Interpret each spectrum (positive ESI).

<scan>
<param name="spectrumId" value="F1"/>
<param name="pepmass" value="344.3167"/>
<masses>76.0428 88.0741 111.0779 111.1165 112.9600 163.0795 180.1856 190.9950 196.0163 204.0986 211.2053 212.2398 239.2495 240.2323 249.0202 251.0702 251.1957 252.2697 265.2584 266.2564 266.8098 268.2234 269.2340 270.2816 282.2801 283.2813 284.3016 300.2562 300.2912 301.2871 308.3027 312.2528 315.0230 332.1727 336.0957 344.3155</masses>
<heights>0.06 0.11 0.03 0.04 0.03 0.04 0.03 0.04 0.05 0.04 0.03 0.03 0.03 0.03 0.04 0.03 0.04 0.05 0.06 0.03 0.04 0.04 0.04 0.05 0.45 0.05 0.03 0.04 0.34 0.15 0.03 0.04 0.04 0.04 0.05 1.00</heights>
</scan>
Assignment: Best ion formula, uncertain: C20H42NO3+. Retention 7.4 min.
Structure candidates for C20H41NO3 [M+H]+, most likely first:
  0.14 N-[2-(2-hydroxyethoxy)ethyl]hexadecanamide, CCCCCCCCCCCCCCCC(=O)NCCOCCO
  0.86 none of these

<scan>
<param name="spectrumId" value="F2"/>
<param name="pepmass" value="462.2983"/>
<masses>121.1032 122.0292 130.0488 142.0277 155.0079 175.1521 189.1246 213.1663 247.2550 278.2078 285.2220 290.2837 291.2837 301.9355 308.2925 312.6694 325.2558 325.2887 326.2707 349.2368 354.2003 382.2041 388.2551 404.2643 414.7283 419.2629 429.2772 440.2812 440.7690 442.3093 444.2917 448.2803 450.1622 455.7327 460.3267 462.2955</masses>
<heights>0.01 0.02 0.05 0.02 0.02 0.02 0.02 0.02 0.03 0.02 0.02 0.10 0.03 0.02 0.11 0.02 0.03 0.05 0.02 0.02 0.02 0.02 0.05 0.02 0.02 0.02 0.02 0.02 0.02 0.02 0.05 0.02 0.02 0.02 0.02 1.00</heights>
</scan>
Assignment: Tentatively the lipid LPE O-18:3 (C23H44NO6P, [M+H]+). A better scan would help confirm this. Retention 7.4 min.

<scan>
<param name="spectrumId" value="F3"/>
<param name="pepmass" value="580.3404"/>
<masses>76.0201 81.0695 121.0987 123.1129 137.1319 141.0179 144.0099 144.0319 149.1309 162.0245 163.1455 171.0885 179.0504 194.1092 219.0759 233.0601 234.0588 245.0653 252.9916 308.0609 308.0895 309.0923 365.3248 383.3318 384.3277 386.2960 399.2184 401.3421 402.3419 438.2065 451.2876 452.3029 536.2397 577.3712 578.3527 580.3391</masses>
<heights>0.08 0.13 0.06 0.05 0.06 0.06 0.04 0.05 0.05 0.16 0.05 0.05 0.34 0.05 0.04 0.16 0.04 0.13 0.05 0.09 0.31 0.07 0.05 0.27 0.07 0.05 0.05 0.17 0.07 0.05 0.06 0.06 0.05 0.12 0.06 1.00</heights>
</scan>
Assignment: Best ion formula, uncertain: C30H50N3O6S+. A better scan would help confirm this. Retention 7.3 min.
Structure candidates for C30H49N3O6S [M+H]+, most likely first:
  0.24 CC(C)=CCCC(C)=CCCC(C)=CCCC(C)=CCNC(CCC(=O)NC(CS)C(=O)NCC(=O)O)C(=O)O
  0.14 CC(C)=CCCC(C)=CCCC(C)=CCCC(C)=CCSCC(NC(=O)CCC(N)C(=O)O)C(=O)NCC(=O)O
  0.62 none of these

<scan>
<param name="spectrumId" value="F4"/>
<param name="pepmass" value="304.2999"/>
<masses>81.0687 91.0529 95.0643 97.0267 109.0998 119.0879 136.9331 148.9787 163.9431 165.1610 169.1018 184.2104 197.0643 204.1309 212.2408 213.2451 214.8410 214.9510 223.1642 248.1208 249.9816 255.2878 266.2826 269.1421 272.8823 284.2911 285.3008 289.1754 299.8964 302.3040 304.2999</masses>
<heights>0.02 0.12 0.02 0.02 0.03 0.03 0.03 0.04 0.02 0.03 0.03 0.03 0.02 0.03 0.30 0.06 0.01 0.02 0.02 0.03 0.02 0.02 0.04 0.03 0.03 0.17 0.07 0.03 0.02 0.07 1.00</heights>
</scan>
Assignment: Best ion formula, uncertain: C21H38N+. Retention 7.3 min.

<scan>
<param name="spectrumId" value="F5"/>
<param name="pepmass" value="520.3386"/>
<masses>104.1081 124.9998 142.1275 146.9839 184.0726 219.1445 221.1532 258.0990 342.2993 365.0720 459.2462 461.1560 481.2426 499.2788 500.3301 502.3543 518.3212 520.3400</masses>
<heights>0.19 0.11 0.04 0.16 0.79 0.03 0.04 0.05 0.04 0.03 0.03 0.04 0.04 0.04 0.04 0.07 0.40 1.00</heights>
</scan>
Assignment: Tentatively the lipid LPC 18:2 (C26H50NO7P, [M+H]+). Retention 7.3 min.

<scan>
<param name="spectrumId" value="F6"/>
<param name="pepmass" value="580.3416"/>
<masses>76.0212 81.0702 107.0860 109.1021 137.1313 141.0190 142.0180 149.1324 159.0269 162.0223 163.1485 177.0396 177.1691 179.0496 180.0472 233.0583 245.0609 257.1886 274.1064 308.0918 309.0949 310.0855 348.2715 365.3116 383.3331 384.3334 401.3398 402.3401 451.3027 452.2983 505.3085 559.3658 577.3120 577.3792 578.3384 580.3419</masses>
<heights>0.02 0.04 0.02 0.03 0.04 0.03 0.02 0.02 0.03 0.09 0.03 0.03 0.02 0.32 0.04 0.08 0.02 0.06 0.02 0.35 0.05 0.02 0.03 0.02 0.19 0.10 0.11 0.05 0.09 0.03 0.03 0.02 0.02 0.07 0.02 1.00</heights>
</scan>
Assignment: Losses from the precursor: C5H7NO3 to 451.3027. Best ion formula, uncertain: C30H50N3O6S+. Retention 7.3 min.
Structure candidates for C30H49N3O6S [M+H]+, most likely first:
  0.24 CC(C)=CCCC(C)=CCCC(C)=CCCC(C)=CCSCC(NC(=O)CCC(N)C(=O)O)C(=O)NCC(=O)O
  0.22 CC(C)=CCCC(C)=CCCC(C)=CCCC(C)=CCNC(CCC(=O)NC(CS)C(=O)NCC(=O)O)C(=O)O
  0.54 none of these

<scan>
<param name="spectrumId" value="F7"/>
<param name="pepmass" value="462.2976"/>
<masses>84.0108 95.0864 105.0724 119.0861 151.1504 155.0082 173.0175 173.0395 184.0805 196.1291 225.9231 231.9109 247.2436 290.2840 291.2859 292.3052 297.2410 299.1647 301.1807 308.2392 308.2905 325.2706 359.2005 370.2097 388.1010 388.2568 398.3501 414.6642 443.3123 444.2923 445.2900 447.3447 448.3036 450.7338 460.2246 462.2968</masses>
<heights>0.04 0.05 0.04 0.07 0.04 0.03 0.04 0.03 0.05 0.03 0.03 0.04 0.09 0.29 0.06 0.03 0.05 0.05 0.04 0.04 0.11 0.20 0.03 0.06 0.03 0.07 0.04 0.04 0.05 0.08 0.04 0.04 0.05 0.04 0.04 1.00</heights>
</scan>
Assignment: Best ion formula, uncertain: C23H45NO6P+. A better scan would help confirm this. Retention 7.4 min.

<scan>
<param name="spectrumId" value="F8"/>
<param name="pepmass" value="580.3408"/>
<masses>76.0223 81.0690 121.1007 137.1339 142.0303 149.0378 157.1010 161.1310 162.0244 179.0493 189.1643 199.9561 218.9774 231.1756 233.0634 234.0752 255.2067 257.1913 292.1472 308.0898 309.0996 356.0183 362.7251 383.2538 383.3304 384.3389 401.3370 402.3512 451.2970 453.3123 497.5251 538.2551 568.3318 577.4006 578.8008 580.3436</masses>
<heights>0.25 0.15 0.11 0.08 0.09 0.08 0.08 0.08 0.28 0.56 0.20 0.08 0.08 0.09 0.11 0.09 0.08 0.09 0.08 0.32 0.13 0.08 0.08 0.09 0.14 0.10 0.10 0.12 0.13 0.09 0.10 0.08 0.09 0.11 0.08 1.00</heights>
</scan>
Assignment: Losses from the precursor: C5H7NO3 to 451.2970. Best ion formula, uncertain: C30H50N3O6S+. A better scan would help confirm this. Retention 7.4 min.
Structure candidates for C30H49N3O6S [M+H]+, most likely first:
  0.24 CC(C)=CCCC(C)=CCCC(C)=CCCC(C)=CCNC(CCC(=O)NC(CS)C(=O)NCC(=O)O)C(=O)O
  0.14 CC(C)=CCCC(C)=CCCC(C)=CCCC(C)=CCSCC(NC(=O)CCC(N)C(=O)O)C(=O)NCC(=O)O
  0.62 none of these

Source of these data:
Species: Mus musculus
MS platform: maXis
This injection: time: 6 months; material: feces; health: NASH, obesity, ABX; treatment: high-fat diet; method: reverse phase C18, ESI positive, maXis Impact HD; extract: ethanol-water (9:1); antibiotics: ampicillin, vancomycin, neomycin, metronidazole; strain: C57Bl/6
Data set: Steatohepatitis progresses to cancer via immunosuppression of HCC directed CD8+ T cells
